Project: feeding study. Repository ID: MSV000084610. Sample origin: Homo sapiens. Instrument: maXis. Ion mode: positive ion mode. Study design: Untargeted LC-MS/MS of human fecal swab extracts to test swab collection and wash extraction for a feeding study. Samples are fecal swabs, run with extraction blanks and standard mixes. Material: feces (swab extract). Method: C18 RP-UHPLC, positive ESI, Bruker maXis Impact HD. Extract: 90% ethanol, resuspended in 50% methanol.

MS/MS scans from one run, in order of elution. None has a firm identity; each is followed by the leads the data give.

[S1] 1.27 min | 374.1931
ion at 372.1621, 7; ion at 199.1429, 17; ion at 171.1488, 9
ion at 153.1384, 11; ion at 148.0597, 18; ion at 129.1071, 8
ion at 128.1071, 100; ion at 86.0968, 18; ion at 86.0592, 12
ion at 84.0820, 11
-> Fragments with one fitting formula: 86.0968 C5H12N+, 86.0592 C4H8NO+, 84.0820 C5H10N+. Often a marker: 86.0968 (leucine or isoleucine immonium); isomers are possible.

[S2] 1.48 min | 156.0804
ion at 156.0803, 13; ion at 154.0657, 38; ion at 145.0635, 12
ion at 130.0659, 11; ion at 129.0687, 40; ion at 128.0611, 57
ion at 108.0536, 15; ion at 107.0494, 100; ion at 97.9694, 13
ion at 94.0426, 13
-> Best ion formula, uncertain: C11H10N+.

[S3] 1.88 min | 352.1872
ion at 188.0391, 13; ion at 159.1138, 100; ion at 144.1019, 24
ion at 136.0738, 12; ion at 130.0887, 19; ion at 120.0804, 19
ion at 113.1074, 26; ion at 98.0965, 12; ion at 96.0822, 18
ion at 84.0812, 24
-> Best ion formula, uncertain: C17H26N3O5+.
Candidates for C17H25N3O5 [M+H]+, with the chance of each: 12% Ser-Val-Phe, CC(C)C(NC(=O)C(N)CO)C(=O)NC(Cc1ccccc1)C(=O)O; 8% CC(C)C(NC(=O)C(O)CN)C(=O)NC(Cc1ccccc1)C(=O)O; 4% Phe-Ser-Val, CC(C)C(NC(=O)C(CO)NC(=O)C(N)Cc1ccccc1)C(=O)O; 4% NC(CCCCNCC(=O)O)C(=O)NC(Cc1ccccc1)C(=O)O (in silico); 72% other
Peak assignments: 84.0812 C5H10N+; 96.0822 C6H10N+; 98.0965 C6H12N+; 113.1074 C6H13N2+; 120.0804 C8H10N+; 144.1019 C7H14NO2+; 159.1138 C7H15N2O2+

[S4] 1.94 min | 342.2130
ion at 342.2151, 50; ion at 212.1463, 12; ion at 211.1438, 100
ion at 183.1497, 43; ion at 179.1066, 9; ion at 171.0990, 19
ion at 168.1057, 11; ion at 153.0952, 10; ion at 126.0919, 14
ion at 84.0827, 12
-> Best ion formula, uncertain: C15H28N5O4+.
Peak assignments: 126.0919 C7H12NO+; 179.1066 C11H15O2+; 183.1497 C10H19N2O+; 211.1438 C11H19N2O2+; 342.2151 C15H28N5O4+ precursor

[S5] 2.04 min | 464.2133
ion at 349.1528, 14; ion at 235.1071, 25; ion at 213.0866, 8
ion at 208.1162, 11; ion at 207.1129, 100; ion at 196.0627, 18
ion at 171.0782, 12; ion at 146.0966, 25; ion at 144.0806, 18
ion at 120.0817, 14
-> Fragments with one fitting formula: 146.0966 C10H12N+, 120.0817 C8H10N+.

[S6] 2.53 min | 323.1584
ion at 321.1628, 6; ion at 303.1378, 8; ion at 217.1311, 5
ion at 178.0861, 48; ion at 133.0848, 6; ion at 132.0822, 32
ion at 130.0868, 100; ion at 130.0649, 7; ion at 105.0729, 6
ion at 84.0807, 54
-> Best ion formula, uncertain: C16H23N2O5+. This scan alone may not settle the call.
Peak assignments: 84.0807 C5H10N+; 130.0649 C9H8N+; 130.0868 C6H12NO2+; 132.0822 C9H10N+; 178.0861 C10H12NO2+

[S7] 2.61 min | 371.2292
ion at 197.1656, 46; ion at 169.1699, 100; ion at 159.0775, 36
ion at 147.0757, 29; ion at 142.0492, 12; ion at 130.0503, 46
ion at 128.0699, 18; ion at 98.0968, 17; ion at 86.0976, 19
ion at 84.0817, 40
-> Fragments with one fitting formula: 169.1699 C10H21N2+, 147.0757 C5H11N2O3+, 130.0503 C5H8NO3+, 98.0968 C6H12N+, 86.0976 C5H12N+, 84.0817 C5H10N+. Often a marker: 86.0976 (leucine or isoleucine immonium), 84.0817 (lysine or pipecolate immonium); isomers are possible.

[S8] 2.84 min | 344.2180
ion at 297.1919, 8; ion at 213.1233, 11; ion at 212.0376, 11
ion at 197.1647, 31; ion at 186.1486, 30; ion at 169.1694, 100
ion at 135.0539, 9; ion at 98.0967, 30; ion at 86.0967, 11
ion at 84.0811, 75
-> Best ion formula, uncertain: C16H30N3O5+.
Peak assignments: 84.0811 C5H10N+; 86.0967 C5H12N+; 98.0967 C6H12N+; 169.1694 C10H21N2+; 186.1486 C10H20NO2+; 197.1647 C11H21N2O+; 213.1233 C10H17N2O3+

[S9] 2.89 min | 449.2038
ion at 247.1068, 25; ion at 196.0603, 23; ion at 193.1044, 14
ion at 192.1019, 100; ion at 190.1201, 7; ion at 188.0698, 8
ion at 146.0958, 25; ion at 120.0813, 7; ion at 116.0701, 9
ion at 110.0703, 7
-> Fragments with one fitting formula: 120.0813 C8H10N+, 116.0701 C5H10NO2+.

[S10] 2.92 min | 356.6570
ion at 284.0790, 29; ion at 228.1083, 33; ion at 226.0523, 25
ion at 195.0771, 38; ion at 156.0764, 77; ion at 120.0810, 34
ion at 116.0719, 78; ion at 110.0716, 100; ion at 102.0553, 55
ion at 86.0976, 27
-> Fragments with one fitting formula: 120.0810 C8H10N+, 116.0719 C5H10NO2+, 102.0553 C4H8NO2+, 86.0976 C5H12N+. Often a marker: 120.0810 (phenylalanine immonium), 86.0976 (leucine or isoleucine immonium); isomers are possible.

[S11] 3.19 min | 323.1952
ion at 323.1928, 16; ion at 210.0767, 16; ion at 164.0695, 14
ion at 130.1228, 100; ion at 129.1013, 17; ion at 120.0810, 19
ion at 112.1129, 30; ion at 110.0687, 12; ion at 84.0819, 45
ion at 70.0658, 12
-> Fragments with one fitting formula: 120.0810 C8H10N+, 112.1129 C7H14N+, 84.0819 C5H10N+, 70.0658 C4H8N+. Often a marker: 120.0810 (phenylalanine immonium), 84.0819 (lysine or pipecolate immonium); isomers are possible. Formula candidates: C17H27N2O4+ (score 0.09, explains 70%). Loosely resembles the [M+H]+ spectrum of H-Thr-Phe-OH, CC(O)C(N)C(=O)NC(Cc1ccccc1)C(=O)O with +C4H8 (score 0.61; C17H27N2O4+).

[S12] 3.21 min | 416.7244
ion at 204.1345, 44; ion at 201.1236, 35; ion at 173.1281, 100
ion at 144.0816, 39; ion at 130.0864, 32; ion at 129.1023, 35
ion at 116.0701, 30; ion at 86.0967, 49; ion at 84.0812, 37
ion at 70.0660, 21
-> Fragments with one fitting formula: 144.0816 C10H10N+, 116.0701 C5H10NO2+, 86.0967 C5H12N+, 84.0812 C5H10N+, 70.0660 C4H8N+. Often a marker: 86.0967 (leucine or isoleucine immonium), 84.0812 (lysine or pipecolate immonium), 70.0660 (proline immonium); isomers are possible.

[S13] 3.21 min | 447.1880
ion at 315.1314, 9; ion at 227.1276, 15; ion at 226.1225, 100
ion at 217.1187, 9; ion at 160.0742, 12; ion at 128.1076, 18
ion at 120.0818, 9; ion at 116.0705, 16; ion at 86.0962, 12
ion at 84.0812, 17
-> Fragments with one fitting formula: 120.0818 C8H10N+, 116.0705 C5H10NO2+, 86.0962 C5H12N+, 84.0812 C5H10N+. Often a marker: 84.0812 (lysine or pipecolate immonium); isomers are possible. Formula candidates: C21H27N4O7+ (score 0.13, explains 96%).

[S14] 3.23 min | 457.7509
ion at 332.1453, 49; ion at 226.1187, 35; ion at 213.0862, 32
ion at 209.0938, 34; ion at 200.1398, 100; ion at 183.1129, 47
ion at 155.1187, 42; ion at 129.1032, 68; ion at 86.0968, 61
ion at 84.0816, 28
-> Fragments with one fitting formula: 129.1032 C6H13N2O+, 86.0968 C5H12N+, 84.0816 C5H10N+. Often a marker: 86.0968 (leucine or isoleucine immonium), 84.0816 (lysine or pipecolate immonium); isomers are possible.

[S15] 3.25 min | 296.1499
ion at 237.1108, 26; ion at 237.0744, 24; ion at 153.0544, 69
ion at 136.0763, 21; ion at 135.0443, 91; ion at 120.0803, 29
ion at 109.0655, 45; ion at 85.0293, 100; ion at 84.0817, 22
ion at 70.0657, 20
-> Ion C15H22NO5+, likely [M+H]+ of C15H21NO5; structure open.
Peak assignments: 70.0657 C4H8N+; 84.0817 C5H10N+; 85.0293 C4H5O2+; 109.0655 C7H9O+; 120.0803 C8H10N+; 135.0443 C8H7O2+; 136.0763 C8H10NO+; 153.0544 C8H9O3+

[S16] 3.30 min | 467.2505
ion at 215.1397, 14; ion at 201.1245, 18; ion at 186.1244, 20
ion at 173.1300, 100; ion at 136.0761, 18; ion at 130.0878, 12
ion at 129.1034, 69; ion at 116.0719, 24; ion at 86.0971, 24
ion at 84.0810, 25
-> Ion C22H35N4O7+, likely [M+H]+ of C22H34N4O7; structure open. This scan alone may not settle the call.
Candidates for C22H34N4O7 [M+H]+, with the chance of each: 12% CC(C)CC(NC(=O)C(NC(=O)C(N)Cc1ccccc1)C(C)O)C(=O)NC(CO)C(=O)O (in silico); 5% CCC(C)C(NC(=O)C(NC(=O)C(N)Cc1ccccc1)C(C)O)C(=O)NC(CO)C(=O)O (in silico); 83% other
Peak assignments: 84.0810 C5H10N+; 86.0971 C5H12N+; 116.0719 C5H10NO2+; 129.1034 C6H13N2O+; 130.0878 C6H12NO2+; 136.0761 C8H10NO+; 173.1300 C8H17N2O2+; 186.1244 C8H16N3O2+; 201.1245 C9H17N2O3+; 215.1397 C10H19N2O3+

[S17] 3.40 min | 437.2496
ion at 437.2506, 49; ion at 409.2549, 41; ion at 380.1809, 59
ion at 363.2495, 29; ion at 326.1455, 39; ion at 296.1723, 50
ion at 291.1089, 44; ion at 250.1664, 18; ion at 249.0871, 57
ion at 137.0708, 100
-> Losses from the precursor: CO to 409.2549, C2H2O3 to 363.2495.

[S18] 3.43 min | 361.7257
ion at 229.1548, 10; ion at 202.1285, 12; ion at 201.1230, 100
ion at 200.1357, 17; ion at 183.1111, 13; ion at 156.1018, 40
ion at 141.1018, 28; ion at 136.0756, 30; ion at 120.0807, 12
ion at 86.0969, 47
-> Fragments with one fitting formula: 120.0807 C8H10N+, 86.0969 C5H12N+. Often a marker: 86.0969 (leucine or isoleucine immonium); isomers are possible.

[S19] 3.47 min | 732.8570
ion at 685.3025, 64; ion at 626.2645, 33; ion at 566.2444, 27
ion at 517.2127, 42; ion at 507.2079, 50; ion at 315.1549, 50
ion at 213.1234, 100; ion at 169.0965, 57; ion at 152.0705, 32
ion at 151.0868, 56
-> Unassigned.

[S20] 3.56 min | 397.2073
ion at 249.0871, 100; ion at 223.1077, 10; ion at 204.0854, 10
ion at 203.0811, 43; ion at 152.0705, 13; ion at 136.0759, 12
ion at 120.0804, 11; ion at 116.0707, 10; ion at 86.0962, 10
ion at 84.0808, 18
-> Best ion formula, uncertain: C18H29N4O6+. The call may need more than this one scan.
Candidates for C18H28N4O6 [M+H]+, with the chance of each: 7% CC(C)CC(NC(=O)CNC(=O)C1CCC(=O)N1)C(=O)N1CCCC1C(=O)O (in silico); 3% CCC(C)C(NC(=O)CNC(=O)C1CCC(=O)N1)C(=O)N1CCCC1C(=O)O (in silico); 90% other
Peak assignments: 84.0808 C5H10N+; 86.0962 C5H12N+; 116.0707 C5H10NO2+; 120.0804 C8H10N+; 136.0759 C8H10NO+; 152.0705 C8H10NO2+; 203.0811 C11H11N2O2+; 223.1077 C11H15N2O3+; 249.0871 C12H13N2O4+

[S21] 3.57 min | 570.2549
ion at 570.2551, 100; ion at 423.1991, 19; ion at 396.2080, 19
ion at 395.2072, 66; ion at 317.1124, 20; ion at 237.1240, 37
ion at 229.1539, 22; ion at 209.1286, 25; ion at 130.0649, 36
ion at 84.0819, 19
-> Fragments with one fitting formula: 84.0819 C5H10N+. Often a marker: 84.0819 (lysine or pipecolate immonium); isomers are possible.

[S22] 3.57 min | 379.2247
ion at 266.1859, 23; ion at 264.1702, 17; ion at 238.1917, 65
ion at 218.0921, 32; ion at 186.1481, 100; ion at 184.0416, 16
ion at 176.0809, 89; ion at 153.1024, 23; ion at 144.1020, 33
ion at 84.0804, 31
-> Fragments with one fitting formula: 84.0804 C5H10N+. Often a marker: 84.0804 (lysine or pipecolate immonium); isomers are possible.

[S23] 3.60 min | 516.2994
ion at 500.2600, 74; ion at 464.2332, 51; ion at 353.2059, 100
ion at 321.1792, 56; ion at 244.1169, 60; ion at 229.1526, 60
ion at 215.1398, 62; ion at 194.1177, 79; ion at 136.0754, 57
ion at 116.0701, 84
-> Fragments with one fitting formula: 116.0701 C5H10NO2+.

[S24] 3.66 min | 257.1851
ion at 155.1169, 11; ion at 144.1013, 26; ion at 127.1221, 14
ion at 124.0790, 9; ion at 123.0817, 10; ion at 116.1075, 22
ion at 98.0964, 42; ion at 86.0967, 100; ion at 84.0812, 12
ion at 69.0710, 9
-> Fragments with one fitting formula: 127.1221 C7H15N2+, 98.0964 C6H12N+, 86.0967 C5H12N+, 84.0812 C5H10N+, 69.0710 C5H9+. Often a marker: 86.0967 (leucine or isoleucine immonium); isomers are possible. Formula candidates: C13H25N2O3+ (score 0.23, explains 77%).

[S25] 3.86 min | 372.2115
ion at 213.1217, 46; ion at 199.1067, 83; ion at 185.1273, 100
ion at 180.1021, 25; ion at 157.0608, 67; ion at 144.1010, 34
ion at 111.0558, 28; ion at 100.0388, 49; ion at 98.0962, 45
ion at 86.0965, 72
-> Fragments with one fitting formula: 157.0608 C6H9N2O3+, 111.0558 C5H7N2O+, 98.0962 C6H12N+, 86.0965 C5H12N+.

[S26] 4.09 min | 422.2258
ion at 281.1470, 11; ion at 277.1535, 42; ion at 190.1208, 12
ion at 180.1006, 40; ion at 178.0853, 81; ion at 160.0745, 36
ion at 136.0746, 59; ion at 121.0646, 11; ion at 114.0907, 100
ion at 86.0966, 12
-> Ion C21H32N3O6+, likely [M+H]+ of C21H31N3O6; structure open.
Peak assignments: 86.0966 C5H12N+; 114.0907 C6H12NO+; 121.0646 C8H9O+

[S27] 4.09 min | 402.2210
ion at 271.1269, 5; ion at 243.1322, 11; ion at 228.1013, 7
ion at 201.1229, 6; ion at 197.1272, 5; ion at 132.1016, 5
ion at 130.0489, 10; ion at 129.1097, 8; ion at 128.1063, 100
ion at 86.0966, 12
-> Best ion formula, uncertain: C18H32N3O7+.
Peak assignments: 86.0966 C5H12N+; 128.1063 C7H14NO+; 132.1016 C6H14NO2+; 201.1229 C9H17N2O3+

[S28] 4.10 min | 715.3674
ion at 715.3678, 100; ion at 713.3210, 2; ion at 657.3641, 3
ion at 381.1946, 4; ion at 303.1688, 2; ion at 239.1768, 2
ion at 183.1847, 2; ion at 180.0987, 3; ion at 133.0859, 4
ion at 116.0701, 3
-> Fragments with one fitting formula: 116.0701 C5H10NO2+.

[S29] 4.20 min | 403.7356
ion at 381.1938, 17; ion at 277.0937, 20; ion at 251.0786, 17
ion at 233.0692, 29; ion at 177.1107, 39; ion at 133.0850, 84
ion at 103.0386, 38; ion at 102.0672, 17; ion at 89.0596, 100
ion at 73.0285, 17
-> Fragments with one fitting formula: 103.0386 C4H7O3+, 89.0596 C4H9O2+, 73.0285 C3H5O2+. Often a marker: 89.0596 (polyethylene glycol unit); isomers are possible.

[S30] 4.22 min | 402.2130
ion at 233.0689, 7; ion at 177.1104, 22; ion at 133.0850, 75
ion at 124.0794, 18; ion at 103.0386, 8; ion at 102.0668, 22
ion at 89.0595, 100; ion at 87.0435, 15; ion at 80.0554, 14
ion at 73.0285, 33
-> Best ion formula, uncertain: C19H32NO8+.
Peak assignments: 73.0285 C3H5O2+; 87.0435 C4H7O2+; 89.0595 C4H9O2+; 103.0386 C4H7O3+

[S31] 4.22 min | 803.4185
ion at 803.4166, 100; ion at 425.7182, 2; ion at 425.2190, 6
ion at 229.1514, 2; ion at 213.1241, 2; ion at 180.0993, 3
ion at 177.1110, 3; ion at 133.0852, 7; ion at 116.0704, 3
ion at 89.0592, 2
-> Fragments with one fitting formula: 116.0704 C5H10NO2+, 89.0592 C4H9O2+. Often a marker: 89.0592 (polyethylene glycol unit); isomers are possible.

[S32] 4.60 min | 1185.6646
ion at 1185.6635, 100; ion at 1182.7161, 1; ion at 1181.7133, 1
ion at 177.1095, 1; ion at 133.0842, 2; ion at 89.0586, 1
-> Ion C66H89N8O12+, likely [2M+H]+ of C33H44N4O6; structure open. Class: Tetrapyrroles and derivatives. Another ion of the same compound would help confirm this.

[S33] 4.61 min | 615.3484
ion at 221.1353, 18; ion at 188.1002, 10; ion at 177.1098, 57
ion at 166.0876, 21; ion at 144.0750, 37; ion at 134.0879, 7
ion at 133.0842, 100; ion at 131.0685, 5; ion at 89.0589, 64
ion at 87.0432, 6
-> Fragments with one fitting formula: 89.0589 C4H9O2+, 87.0432 C4H7O2+. Often a marker: 89.0589 (polyethylene glycol unit); isomers are possible.

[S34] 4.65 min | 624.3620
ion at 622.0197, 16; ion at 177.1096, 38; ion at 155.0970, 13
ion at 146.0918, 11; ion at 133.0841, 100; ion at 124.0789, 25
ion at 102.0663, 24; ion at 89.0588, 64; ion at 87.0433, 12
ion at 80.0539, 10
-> Fragments with one fitting formula: 146.0918 C5H12N3O2+, 89.0588 C4H9O2+, 87.0433 C4H7O2+. Often a marker: 89.0588 (polyethylene glycol unit); isomers are possible.
